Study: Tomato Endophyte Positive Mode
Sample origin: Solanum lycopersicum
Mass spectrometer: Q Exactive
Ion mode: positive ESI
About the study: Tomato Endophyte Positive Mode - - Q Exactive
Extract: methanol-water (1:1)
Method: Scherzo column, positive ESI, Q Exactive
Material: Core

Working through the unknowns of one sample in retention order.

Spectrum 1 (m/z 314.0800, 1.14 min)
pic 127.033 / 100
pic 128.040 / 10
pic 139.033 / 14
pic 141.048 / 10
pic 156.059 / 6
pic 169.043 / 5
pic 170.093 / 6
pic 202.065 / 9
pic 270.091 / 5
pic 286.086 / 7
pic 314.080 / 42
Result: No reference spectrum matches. Formula candidates: C12H16N3O5S+ 0.18. Small ions: 170.093 C7H12N3O2+.

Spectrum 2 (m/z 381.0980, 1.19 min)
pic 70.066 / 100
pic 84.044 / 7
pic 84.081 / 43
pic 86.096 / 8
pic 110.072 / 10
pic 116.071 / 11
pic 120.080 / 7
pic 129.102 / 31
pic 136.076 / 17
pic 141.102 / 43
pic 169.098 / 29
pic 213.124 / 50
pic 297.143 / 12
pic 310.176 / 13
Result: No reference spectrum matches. Formula candidates: C14H17N6O5S+ 0.45. Small ions: 169.098 C8H13N2O2+, 141.102 C7H13N2O+, 136.076 C8H10NO+, 129.102 C6H13N2O+, 120.080 C8H10N+, 116.071 C5H10NO2+, 86.096 C5H12N+, 84.081 C5H10N+, 84.044 C4H6NO+, 70.066 C4H8N+. Often a marker: 136.076 (tyrosine immonium), 84.081 (lysine or pipecolate immonium), 70.066 (proline immonium); isomers are possible.

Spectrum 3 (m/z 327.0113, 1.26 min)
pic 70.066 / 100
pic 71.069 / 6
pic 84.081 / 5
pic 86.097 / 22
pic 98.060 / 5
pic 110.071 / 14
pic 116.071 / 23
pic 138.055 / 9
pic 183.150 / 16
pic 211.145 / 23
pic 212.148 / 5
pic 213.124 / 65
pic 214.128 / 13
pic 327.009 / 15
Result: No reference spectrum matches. No formula scored well. Small ions: 116.071 C5H10NO2+, 110.071 C5H8N3+, 98.060 C5H8NO+, 86.097 C5H12N+, 84.081 C5H10N+, 70.066 C4H8N+. Often a marker: 86.097 (leucine or isoleucine immonium), 70.066 (proline immonium); isomers are possible.

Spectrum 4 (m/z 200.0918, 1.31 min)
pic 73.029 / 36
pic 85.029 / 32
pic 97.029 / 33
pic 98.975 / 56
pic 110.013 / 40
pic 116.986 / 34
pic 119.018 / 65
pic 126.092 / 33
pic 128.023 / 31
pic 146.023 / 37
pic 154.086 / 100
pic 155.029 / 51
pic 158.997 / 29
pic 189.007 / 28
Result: Ion formula probably C9H14NO4+. Much of the strong signal is not assigned to this ion.

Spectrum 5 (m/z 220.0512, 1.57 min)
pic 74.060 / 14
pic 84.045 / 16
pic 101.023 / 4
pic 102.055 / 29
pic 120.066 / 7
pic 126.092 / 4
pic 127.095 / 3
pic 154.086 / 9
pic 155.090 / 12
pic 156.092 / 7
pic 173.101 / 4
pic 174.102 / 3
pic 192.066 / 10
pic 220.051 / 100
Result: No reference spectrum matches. No formula scored well.

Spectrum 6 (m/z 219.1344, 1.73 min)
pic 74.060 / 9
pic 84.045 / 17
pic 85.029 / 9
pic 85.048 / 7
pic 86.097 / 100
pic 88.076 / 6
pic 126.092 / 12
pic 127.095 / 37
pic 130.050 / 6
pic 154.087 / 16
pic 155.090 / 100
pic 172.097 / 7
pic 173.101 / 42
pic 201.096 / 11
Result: Ion C9H19N2O4+, likely [M+H]+ of C9H18N2O4; structure open.

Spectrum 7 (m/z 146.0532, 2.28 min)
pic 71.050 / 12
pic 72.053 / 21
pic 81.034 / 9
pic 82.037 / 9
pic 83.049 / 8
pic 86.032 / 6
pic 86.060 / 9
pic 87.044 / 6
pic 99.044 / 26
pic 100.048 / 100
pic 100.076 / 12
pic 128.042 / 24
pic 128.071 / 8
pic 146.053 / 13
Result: The ion is C6H9O4+. The selected precursor is its M+1 isotope peak.

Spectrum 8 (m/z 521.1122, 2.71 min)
pic 139.000 / 7 "C4H4NaO4+"
pic 199.021 / 15 "C6H8NaO6+"
pic 211.058 / 16 "C8H12NaO5+"
pic 229.069 / 7 "C8H14NaO6+"
pic 265.032 / 9 "C10H10NaO7+"
pic 309.058 / 8 "C12H14NaO8+"
pic 327.069 / 100 "C12H16NaO9+ loss of C6H10O7"
pic 343.100 / 21 "C13H20NaO9+ loss of C5H6O7"
pic 345.080 / 14 "C12H18NaO10+ loss of C6H8O6"
pic 401.106 / 11 "C15H22NaO11+ loss of C3H4O5"
pic 459.112 / 56 "C17H24NaO13+ loss of CH2O3"
pic 475.105 / 8 "C17H24NaO14+ loss of CH2O2"
pic 503.101 / 19 "C18H24NaO15+ loss of H2O"
pic 521.112 / 93 "C18H26NaO16+ precursor"
Result: Ion formula probably C18H26NaO16+. Confidence 0.80.

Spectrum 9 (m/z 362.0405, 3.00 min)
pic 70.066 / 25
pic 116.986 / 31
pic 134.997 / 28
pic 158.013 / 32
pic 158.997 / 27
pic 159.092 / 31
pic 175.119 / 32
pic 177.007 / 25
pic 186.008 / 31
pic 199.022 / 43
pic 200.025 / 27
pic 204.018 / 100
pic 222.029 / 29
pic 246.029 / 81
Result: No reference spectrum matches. No formula scored well. Neutral losses: C6H8O6 to 186.008. Small ions: 159.092 C10H11N2+, 70.066 C4H8N+. Often a marker: 159.092 (tryptophan immonium), 70.066 (proline immonium); isomers are possible.

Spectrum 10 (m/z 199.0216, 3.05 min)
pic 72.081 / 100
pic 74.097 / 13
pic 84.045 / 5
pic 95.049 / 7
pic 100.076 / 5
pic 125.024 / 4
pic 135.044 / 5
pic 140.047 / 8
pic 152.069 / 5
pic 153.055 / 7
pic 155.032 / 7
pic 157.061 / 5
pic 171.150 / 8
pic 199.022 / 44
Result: Ion C6H8NaO6+, likely [M+Na]+ of C6H8O6; structure open. Much of the strong signal is not assigned to this ion.

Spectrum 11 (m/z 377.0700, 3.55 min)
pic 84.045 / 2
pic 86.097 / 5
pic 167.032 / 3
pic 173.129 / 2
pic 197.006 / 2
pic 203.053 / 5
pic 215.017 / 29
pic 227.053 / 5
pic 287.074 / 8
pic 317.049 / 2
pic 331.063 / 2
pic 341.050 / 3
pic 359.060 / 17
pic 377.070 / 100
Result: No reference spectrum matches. No formula scored well. Neutral losses: H2O to 359.060, 2 H2O to 341.050, C6H10O5 to 215.017. Small ions: 173.129 C8H17N2O2+, 86.097 C5H12N+, 84.045 C4H6NO+. Often a marker: 86.097 (leucine or isoleucine immonium); isomers are possible.

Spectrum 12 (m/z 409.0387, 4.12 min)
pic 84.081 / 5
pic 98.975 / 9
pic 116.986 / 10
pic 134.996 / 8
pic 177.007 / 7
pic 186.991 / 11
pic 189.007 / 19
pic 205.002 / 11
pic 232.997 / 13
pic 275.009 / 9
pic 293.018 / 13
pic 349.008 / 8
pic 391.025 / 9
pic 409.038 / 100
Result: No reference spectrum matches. No formula scored well. Small ions: 84.081 C5H10N+. Often a marker: 84.081 (lysine or pipecolate immonium); isomers are possible.

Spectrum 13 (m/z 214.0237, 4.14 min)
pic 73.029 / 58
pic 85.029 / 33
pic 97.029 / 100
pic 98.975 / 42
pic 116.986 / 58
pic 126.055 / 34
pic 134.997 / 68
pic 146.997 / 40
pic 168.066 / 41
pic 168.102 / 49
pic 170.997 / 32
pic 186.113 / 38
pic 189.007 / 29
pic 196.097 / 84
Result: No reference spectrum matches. No formula scored well.

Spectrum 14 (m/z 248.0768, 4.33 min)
pic 73.029 / 12 "C3H5O2+ loss of C6H9NO5"
pic 84.045 / 100 "C4H6NO+ loss of C5H8O6"
pic 85.029 / 6 "C4H5O2+ loss of C5H9NO5"
pic 101.024 / 44 "C4H5O3+ loss of C5H9NO4"
pic 102.055 / 49 "C4H8NO2+ loss of C5H6O5"
pic 130.050 / 82 "C5H8NO3+ loss of C4H6O4"
pic 138.055 / 89 "C7H8NO2+ loss of C2H6O5"
pic 148.061 / 24 "C5H10NO4+ loss of C4H4O3"
pic 166.050 / 34 "C8H8NO3+ loss of CH6O4"
pic 184.061 / 22 "C8H10NO4+ loss of CH2O2 + H2O"
pic 202.071 / 11 "C8H12NO5+ loss of CH2O2"
pic 212.056 / 16 "C9H10NO5+ loss of 2 H2O"
pic 230.066 / 15 "C9H12NO6+ loss of H2O"
pic 230.139 / 5
Result: [M+H]+ of C9H13NO7; best candidate, uncertain: N(2)-Succinylglutamate, O=C(O)CCC(=O)NC(CCC(=O)O)C(=O)O. Class: Carboxylic acids and derivatives. Confidence 0.64.
Ranked candidates for C9H13NO7 [M+H]+: N(2)-Succinylglutamate, O=C(O)CCC(=O)NC(CCC(=O)O)C(=O)O, p=0.64; not listed, p=0.36

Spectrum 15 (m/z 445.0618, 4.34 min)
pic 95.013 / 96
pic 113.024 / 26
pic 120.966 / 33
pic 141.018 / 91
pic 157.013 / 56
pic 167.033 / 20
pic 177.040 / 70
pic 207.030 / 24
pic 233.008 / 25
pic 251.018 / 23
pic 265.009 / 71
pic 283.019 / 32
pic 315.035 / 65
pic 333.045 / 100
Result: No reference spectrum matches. Formula candidates: C18H13N4O10+ 0.12. Small ions: 113.024 C5H5O3+, 95.013 C5H3O2+.

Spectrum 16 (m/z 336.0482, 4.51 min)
pic 75.044 / 4 "C3H7O2+"
pic 93.055 / 11 "C3H9O3+"
pic 97.029 / 48 "C5H5O2+"
pic 124.040 / 100 "C6H6NO2+ from *[n+]1cccc(C(=O)[O-])c1"
pic 127.032 / 8
Result: [M+H]+ of C11H14NO9P, probably nicotinate mononucleotide, O=C([O-])c1ccc[n+](C2OC(COP(=O)(O)O)C(O)C2O)c1. Confidence 0.74.
Ranked candidates for C11H14NO9P [M+H]+: nicotinate mononucleotide, O=C([O-])c1ccc[n+](C2OC(COP(=O)(O)O)C(O)C2O)c1, p=0.74; O=C(O)c1cccc[n+]1C1OC(COP(=O)([O-])O)C(O)C1O, p=0.09; O=C(OC1OC(COP(=O)(O)O)C(O)C1O)c1cccnc1, p=0.05; COP(=O)([O-])OC1OC([n+]2cccc(C(=O)O)c2)C(O)C1O, p=0.03; not listed, p=0.09

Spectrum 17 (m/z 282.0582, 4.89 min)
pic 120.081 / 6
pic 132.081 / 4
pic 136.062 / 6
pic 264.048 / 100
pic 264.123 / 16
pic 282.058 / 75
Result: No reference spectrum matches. Formula candidates: C10H13NNaO7+ 0.72; C16H12NO2S+ 0.27. Top candidate: [M+Na]+ of C10H13NO7. If C10H13NNaO7+: assigned ions: 264.048 C10H11NNaO6+, 120.081 C8H10N+. Neutral losses: H2O to 264.048.

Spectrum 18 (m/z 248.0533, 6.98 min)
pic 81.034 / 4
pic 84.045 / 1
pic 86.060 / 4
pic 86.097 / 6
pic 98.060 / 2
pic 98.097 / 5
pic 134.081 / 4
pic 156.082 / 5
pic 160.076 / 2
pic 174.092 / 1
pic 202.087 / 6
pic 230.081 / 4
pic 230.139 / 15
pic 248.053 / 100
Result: The ion is C10H11NNaO5+. This ion alone may not settle the call.

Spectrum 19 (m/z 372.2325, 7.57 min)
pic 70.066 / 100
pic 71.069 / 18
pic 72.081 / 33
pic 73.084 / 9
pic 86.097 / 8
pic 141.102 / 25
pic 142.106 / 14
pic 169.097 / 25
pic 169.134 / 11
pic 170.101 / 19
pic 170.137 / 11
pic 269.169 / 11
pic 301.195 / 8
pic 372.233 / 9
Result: The ion is C17H31N4O5+. The selected precursor is its M+1 isotope peak. Confidence 0.95.

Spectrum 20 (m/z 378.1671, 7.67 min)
pic 70.066 / 79 "C4H8N+"
pic 72.081 / 8 "C4H10N+"
pic 86.097 / 11 "C5H12N+"
pic 95.060 / 5 "C5H7N2+"
pic 104.053 / 6
pic 116.071 / 100 "C5H10NO2+"
pic 120.081 / 66 "C8H10N+"
pic 136.076 / 13 "C8H10NO+"
pic 196.061 / 7 "C9H10NO4+ loss of C9H14N2O2"
pic 217.098 / 11 "C12H13N2O2+ loss of C6H11NO4"
pic 231.098 / 7 "C9H15N2O5+ loss of C9H9NO"
pic 233.129 / 5 "C13H17N2O2+ loss of C5H7NO4"
pic 235.109 / 11 "C12H15N2O3+ loss of C6H9NO3"
pic 263.103 / 8 "C13H15N2O4+ loss of C5H9NO2"
Result: [M+H]+ of C18H23N3O6; a weak lead is Phe-Asp-Pro, NC(Cc1ccccc1)C(=O)NC(CC(=O)O)C(=O)N1CCCC1C(=O)O or something close to it. Class: Carboxylic acids and derivatives. Confidence 0.52.
Ranked candidates for C18H23N3O6 [M+H]+: Asp-Phe-Pro, NC(CC(=O)O)C(=O)NC(Cc1ccccc1)C(=O)N1CCCC1C(=O)O, p=0.30; Phe-Asp-Pro, NC(Cc1ccccc1)C(=O)NC(CC(=O)O)C(=O)N1CCCC1C(=O)O, p=0.13; not listed, p=0.57

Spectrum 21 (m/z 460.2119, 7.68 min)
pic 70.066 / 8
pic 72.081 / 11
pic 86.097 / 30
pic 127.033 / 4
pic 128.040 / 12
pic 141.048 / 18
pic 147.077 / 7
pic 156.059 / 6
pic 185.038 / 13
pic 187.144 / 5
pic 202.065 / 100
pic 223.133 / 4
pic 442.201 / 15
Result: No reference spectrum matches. Formula candidates: C20H34N3O7S+ 0.73. Top candidate: [M+H]+ of C20H33N3O7S. If C20H34N3O7S+: fragments: 442.201 C20H32N3O6S+, 223.133 C13H19O3+, 187.144 C9H19N2O2+, 156.059 C6H10N3S+, 147.077 C5H11N2O3+, 141.048 C6H9N2S+, 127.033 C5H7N2S+, 86.097 C5H12N+, 72.081 C4H10N+, 70.066 C4H8N+. Neutral losses: H2O to 442.201.

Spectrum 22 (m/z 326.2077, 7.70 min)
pic 70.066 / 100 "C4H8N+"
pic 86.097 / 11 "C5H12N+"
pic 116.071 / 27 "C5H10NO2+"
pic 183.149 / 57 "C10H19N2O+ loss of C6H9NO3"
pic 211.144 / 32 "C11H19N2O2+ loss of C5H9NO2"
pic 229.155 / 5 "C11H21N2O3+ loss of C5H7NO"
Result: [M+H]+ of C16H27N3O4; a weak lead is Pro-Ile-Pro, CCC(C)C(NC(=O)C1CCCN1)C(=O)N1CCCC1C(=O)O or something close to it. Confidence 0.50.
Ranked candidates for C16H27N3O4 [M+H]+: Pro-Ile-Pro, CCC(C)C(NC(=O)C1CCCN1)C(=O)N1CCCC1C(=O)O, p=0.39; Pro-Leu-Pro, CC(C)CC(NC(=O)C1CCCN1)C(=O)N1CCCC1C(=O)O, p=0.07; Ile-Pro-Pro, CCC(C)C(N)C(=O)N1CCCC1C(=O)N1CCCC1C(=O)O, p=0.04; not listed, p=0.50

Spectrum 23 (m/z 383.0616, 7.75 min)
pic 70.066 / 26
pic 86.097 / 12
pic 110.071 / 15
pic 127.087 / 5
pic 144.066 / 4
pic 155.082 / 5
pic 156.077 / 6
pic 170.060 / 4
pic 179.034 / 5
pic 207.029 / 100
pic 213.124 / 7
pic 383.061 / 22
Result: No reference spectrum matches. No formula scored well. Neutral losses: C6H8O6 to 207.029. Small ions: 156.077 C6H10N3O2+, 110.071 C5H8N3+, 86.097 C5H12N+, 70.066 C4H8N+. Often a marker: 70.066 (proline immonium); isomers are possible.

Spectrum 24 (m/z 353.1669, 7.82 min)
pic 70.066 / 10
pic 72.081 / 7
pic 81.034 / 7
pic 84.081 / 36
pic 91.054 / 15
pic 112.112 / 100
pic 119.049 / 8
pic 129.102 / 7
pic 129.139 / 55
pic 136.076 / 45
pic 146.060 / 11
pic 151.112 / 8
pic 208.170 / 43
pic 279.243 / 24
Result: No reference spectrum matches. Formula candidates: C12H25N4O8+ 0.12. Small ions: 151.112 C10H15O+, 136.076 C8H10NO+, 129.139 C7H17N2+, 129.102 C6H13N2O+, 112.112 C7H14N+, 91.054 C7H7+, 84.081 C5H10N+, 81.034 C5H5O+, 72.081 C4H10N+, 70.066 C4H8N+. Often a marker: 136.076 (tyrosine immonium), 91.054 (benzyl or tropylium), 84.081 (lysine or pipecolate immonium); isomers are possible.

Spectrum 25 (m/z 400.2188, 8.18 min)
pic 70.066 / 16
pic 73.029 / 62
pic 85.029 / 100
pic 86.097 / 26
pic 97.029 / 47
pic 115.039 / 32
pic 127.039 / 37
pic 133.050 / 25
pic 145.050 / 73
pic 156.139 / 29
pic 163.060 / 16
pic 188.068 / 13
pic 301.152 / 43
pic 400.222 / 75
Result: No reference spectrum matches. No formula scored well. Small ions: 156.139 C9H18NO+, 127.039 C6H7O3+, 115.039 C5H7O3+, 97.029 C5H5O2+, 86.097 C5H12N+, 85.029 C4H5O2+, 73.029 C3H5O2+, 70.066 C4H8N+. Often a marker: 86.097 (leucine or isoleucine immonium), 70.066 (proline immonium); isomers are possible.

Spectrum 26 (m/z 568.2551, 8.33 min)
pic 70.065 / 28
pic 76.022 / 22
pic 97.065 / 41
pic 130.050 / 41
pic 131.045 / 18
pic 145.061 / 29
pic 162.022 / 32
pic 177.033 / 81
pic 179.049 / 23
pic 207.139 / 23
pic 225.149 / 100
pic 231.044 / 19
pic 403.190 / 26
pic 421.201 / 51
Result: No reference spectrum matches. Formula candidates: C32H34N5O5+ 0.11. Small ions: 145.061 C5H9N2O3+, 130.050 C5H8NO3+, 97.065 C6H9O+, 70.065 C4H8N+. Often a marker: 70.065 (proline immonium); isomers are possible.

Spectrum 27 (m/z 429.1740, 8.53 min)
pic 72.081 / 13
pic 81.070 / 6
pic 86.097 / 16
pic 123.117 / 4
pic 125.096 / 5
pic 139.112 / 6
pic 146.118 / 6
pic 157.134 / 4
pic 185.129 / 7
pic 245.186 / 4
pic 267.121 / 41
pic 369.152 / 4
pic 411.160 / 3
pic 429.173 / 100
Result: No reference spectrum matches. Formula candidates: C16H25N6O8+ 0.19. Neutral losses: C6H10O5 to 267.121. Small ions: 157.134 C8H17N2O+, 146.118 C7H16NO2+, 139.112 C9H15O+, 125.096 C8H13O+, 123.117 C9H15+, 86.097 C5H12N+, 81.070 C6H9+, 72.081 C4H10N+. Often a marker: 86.097 (leucine or isoleucine immonium); isomers are possible.

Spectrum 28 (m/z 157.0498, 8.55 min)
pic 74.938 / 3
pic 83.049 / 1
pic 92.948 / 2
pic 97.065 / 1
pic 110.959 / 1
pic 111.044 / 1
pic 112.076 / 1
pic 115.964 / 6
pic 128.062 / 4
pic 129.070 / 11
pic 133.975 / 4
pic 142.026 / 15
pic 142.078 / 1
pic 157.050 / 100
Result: Ion formula probably C7H9O4+.

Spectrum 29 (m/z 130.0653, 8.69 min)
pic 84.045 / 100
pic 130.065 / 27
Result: Ion formula probably C9H8N+. Much of the strong signal is not assigned to this ion.
